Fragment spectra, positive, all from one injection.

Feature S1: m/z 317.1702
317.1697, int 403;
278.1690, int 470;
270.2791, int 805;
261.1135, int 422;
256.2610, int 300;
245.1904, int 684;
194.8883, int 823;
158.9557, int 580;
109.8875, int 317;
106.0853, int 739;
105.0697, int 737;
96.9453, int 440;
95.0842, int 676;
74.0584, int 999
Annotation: Fragments with one fitting formula: 106.0853 C4H12NO2+, 105.0697 C8H9+. No formula scored well. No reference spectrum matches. Observed at 18.4 min.

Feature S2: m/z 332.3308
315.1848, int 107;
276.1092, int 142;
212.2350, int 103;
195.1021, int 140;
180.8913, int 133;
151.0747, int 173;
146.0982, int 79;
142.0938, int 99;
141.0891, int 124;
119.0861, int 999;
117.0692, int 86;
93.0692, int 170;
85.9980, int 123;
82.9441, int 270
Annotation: Best ion formula, uncertain: C23H42N+. Some main peaks are unassigned, so the spectrum may be mixed. Observed at 18.3 min.

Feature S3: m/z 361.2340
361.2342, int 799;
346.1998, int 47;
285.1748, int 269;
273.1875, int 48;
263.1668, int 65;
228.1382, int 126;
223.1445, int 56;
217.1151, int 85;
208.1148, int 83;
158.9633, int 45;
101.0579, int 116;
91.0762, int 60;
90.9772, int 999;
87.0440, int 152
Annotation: Fragments with one fitting formula: 91.0762 C4H11O2+, 87.0440 C4H7O2+. No formula scored well. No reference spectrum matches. Observed at 18.2 min.

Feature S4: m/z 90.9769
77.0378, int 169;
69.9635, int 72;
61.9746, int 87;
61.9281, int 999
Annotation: Likely inorganic or metal-containing ion. Observed at 18.4 min.

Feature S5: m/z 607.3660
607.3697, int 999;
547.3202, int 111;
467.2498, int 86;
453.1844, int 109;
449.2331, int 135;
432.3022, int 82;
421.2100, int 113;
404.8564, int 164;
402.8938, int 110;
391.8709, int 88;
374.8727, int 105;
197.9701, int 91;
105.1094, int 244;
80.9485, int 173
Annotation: Ion formula C28H56NaO12+; adduct and structure open. Another ion of the same compound would help confirm this. Observed at 18.2 min.

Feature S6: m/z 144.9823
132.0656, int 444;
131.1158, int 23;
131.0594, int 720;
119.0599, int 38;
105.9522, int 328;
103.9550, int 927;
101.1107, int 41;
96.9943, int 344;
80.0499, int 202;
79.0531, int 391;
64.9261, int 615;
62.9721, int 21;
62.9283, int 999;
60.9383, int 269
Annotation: Likely inorganic or metal-containing ion. Observed at 18.1 min.

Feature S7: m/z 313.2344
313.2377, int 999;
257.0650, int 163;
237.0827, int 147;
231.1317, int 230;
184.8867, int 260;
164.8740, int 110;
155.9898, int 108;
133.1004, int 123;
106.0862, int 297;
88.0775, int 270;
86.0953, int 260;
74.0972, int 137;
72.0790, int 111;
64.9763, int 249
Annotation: Fragments with one fitting formula: 106.0862 C4H12NO2+, 74.0972 C4H12N+. No formula scored well. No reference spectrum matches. Observed at 18.2 min.

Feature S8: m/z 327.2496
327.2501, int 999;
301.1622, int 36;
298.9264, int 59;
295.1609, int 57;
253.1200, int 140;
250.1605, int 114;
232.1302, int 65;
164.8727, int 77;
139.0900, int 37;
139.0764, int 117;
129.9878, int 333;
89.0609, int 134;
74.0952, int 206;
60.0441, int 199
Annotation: Fragments with one fitting formula: 60.0441 C2H6NO+. No formula scored well. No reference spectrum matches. Observed at 18.1 min.

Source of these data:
Organism: Homo sapiens
MS platform: 6540 Q-TOF LC/MS
Preparation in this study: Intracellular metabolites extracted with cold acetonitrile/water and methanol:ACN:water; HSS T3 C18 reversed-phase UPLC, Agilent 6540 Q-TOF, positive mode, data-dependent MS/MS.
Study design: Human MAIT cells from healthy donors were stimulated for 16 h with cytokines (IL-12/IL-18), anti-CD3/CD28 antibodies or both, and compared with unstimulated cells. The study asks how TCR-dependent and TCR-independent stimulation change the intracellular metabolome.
Treatment: IL-12/IL-18 cytokines
Time: 16 h
Material: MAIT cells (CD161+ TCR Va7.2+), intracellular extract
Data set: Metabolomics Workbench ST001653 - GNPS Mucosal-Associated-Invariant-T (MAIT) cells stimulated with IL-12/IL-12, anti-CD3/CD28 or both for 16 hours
